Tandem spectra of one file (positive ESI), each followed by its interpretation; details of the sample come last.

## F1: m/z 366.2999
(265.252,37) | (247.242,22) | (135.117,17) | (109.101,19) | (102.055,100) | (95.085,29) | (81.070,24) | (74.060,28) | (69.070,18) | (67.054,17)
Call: Fragment formulas: 265.252 C18H33O+, 102.055 C4H8NO2+, 95.085 C7H11+. A weak lead: FA 18:1 amide of homoserine lactone, C22H39NO3, [M+H]+. Estimated probability 0.55. Retention 18.7 min.

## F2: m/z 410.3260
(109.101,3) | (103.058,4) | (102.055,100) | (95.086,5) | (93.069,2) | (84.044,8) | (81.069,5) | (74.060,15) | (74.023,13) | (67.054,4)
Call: A weak lead: FA 20:1;O amide of homoserine lactone, C24H43NO4, [M+H]+. Estimated probability 0.64. Retention 18.6 min.

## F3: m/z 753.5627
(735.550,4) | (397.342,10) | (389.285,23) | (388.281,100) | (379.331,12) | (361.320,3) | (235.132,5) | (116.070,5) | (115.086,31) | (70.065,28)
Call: Fragments with one fitting formula: 116.070 C5H10NO2+, 115.086 C5H11N2O+, 70.065 C4H8N+. Formula candidates: C42H77N2O9+ 0.29. Retention 18.7 min.

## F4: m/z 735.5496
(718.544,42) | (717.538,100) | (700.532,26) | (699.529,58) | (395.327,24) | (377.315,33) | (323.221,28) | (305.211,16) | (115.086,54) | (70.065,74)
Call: Precursor loses H2O to 717.538, 2 H2O to 699.529. Fragments with one fitting formula: 115.086 C5H11N2O+, 70.065 C4H8N+. Retention 17.9 min.

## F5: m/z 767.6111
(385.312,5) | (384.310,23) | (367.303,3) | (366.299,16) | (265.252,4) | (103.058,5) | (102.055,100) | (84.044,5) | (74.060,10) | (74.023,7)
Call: Fragments with one fitting formula: 102.055 C4H8NO2+, 74.060 C3H8NO+, 74.023 C2H4NO2+. Retention 18.4 min.

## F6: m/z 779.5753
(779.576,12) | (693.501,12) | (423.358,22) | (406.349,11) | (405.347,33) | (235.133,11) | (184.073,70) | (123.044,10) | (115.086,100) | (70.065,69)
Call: Fragments with one fitting formula: 115.086 C5H11N2O+, 70.065 C4H8N+. Retention 18.8 min.

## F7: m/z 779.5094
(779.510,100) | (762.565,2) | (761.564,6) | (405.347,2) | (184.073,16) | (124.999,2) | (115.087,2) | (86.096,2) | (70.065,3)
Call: Fragments with one fitting formula: 115.087 C5H11N2O+, 86.096 C5H12N+, 70.065 C4H8N+. Retention 18.3 min.

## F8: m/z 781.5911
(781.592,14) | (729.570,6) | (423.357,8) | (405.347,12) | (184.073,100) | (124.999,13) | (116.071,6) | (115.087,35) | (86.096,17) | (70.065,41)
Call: Fragments with one fitting formula: 116.071 C5H10NO2+, 115.087 C5H11N2O+, 86.096 C5H12N+, 70.065 C4H8N+. Retention 18.6 min.

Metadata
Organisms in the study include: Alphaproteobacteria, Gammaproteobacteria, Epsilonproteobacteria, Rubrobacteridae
MS platform: maXis
Study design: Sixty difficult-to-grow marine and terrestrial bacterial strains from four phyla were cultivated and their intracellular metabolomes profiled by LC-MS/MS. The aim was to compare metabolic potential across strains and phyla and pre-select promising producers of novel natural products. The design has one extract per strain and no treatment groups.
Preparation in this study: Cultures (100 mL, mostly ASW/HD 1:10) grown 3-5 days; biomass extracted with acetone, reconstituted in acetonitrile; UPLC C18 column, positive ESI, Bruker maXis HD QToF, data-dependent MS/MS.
This injection: material: bacterial cells; extract: acetone extract of biomass; method: C18 reversed phase, positive ESI, maXis QToF
Dataset: A metabolomics toolbox to assess and compare the metabolic potential of unexplored recalcitrant bacteria
